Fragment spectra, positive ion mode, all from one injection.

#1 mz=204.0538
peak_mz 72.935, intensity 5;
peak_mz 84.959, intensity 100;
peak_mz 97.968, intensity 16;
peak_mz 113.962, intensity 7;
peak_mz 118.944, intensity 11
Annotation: Likely inorganic or metal-containing ion. (p = 0.80). It comes off at 97 s.

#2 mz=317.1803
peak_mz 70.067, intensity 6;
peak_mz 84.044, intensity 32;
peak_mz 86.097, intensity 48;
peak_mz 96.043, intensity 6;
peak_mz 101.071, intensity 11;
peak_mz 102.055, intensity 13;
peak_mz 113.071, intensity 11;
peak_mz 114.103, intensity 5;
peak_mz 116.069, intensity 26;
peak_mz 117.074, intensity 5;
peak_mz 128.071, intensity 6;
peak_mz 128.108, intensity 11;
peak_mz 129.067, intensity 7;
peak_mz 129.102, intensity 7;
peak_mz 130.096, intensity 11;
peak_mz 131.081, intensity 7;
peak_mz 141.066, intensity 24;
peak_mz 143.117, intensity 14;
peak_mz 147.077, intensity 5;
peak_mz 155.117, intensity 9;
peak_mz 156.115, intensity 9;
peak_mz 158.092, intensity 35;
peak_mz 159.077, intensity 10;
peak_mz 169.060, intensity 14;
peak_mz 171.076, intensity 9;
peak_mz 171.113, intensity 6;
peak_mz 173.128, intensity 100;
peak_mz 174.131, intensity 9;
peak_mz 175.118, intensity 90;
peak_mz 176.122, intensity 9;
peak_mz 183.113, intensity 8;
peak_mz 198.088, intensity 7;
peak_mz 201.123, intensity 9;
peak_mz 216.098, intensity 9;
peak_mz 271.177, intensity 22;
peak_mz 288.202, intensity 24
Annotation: Fragments with one fitting formula: 173.128 C8H17N2O2+, 171.113 C8H15N2O2+, 171.076 C7H11N2O3+, 169.060 C7H9N2O3+, 158.092 C6H12N3O2+, 141.066 C6H9N2O2+, 129.102 C6H13N2O+, 128.071 C6H10NO2+, 113.071 C5H9N2O+, 102.055 C4H8NO2+, 101.071 C4H9N2O+, 84.044 C4H6NO+. Possible markers: 84.044 (glutamate or glutamine fragment). No formula scored well. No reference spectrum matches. It comes off at 175 s.

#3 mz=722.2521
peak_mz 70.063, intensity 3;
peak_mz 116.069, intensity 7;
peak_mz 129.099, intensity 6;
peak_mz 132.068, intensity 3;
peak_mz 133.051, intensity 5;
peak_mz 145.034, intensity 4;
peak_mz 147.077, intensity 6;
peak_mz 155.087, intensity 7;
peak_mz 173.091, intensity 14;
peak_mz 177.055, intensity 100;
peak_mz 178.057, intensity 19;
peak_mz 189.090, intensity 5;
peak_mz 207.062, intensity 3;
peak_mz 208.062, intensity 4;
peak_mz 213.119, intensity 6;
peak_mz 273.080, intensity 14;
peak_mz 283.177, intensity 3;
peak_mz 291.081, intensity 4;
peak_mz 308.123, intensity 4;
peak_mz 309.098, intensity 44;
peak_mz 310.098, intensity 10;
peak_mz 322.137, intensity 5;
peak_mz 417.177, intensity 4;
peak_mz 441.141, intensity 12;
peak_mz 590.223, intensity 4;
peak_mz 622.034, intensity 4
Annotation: Fragments with one fitting formula: 173.091 C7H13N2O3+, 133.051 C6H5N4+. No formula scored well. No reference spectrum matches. It comes off at 196 s.

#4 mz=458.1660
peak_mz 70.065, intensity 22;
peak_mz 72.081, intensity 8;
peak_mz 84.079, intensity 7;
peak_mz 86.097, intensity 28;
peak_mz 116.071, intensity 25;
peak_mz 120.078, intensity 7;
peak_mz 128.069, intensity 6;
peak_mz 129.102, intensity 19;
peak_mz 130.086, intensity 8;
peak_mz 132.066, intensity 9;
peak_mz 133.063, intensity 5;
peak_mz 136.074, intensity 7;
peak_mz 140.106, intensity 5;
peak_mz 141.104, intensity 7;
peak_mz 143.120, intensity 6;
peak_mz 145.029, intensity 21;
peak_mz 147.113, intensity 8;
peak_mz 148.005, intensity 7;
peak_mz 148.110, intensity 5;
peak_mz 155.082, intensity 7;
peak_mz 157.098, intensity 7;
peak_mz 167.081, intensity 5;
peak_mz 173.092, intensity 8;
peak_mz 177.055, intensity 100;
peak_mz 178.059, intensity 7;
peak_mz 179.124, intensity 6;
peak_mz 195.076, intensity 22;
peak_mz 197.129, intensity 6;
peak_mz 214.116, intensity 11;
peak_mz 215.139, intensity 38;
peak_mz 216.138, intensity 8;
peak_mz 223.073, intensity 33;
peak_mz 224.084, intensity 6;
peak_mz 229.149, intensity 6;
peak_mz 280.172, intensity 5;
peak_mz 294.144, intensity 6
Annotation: Best ion formula, uncertain: C20H28NO11+. A better scan would help confirm this. (p = 0.88). It comes off at 199 s.
Peaks:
  216.138 C14H18NO+
  177.055 C10H9O3+
  145.029 C9H5O2+

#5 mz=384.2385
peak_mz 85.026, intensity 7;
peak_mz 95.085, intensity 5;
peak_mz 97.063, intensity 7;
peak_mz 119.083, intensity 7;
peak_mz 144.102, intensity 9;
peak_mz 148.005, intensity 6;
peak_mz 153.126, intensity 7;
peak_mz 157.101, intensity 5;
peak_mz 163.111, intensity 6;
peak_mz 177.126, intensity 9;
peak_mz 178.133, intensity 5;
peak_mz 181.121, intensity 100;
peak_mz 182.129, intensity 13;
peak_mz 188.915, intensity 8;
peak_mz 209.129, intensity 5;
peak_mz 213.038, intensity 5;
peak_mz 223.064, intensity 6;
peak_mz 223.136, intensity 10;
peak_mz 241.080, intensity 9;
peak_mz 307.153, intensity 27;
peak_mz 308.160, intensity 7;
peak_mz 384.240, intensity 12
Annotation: Fragments with one fitting formula: 157.101 C12H13+, 144.102 C7H14NO2+, 95.085 C7H11+. No formula scored well. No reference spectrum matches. It comes off at 274 s.

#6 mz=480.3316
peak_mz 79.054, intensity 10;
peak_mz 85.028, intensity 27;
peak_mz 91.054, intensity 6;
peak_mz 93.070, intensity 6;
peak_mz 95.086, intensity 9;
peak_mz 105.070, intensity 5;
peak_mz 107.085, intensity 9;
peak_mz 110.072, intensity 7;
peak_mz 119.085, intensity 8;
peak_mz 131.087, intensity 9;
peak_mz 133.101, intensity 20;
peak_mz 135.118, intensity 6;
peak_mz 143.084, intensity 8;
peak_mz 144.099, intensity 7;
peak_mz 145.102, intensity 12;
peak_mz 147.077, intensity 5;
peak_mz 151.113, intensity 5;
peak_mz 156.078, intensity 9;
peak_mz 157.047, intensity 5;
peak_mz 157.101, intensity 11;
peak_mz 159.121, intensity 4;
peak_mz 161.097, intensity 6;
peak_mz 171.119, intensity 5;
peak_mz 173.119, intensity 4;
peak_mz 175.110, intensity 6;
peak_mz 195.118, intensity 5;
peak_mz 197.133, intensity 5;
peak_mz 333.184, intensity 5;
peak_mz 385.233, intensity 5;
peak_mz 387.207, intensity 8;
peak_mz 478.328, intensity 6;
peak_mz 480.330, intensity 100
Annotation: Best ion formula, uncertain: C27H46NO6+. (p = 0.80). It comes off at 306 s.
Peaks:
  195.118 C15H15+
  173.119 C12H15N+•
  157.101 C12H13+
  145.102 C11H13+
  135.118 C10H15+
  133.101 C10H13+
  119.085 C9H11+
  107.085 C8H11+
  105.070 C8H9+
  95.086 C7H11+
  93.070 C7H9+
  91.054 C7H7+
  85.028 C4H5O2+
  79.054 C6H7+

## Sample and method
Organism or sample type: Acinonyx jubatus
Mass spectrometer: maXis
Preparation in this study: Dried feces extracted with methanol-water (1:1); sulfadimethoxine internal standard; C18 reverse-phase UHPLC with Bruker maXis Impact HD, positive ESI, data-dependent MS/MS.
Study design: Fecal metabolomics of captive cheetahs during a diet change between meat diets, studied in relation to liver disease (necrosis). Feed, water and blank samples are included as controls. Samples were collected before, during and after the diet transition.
This injection: material: feces; treatment: original diet (Special Beef); health: healthy; method: C18 positive ESI maXis
Title: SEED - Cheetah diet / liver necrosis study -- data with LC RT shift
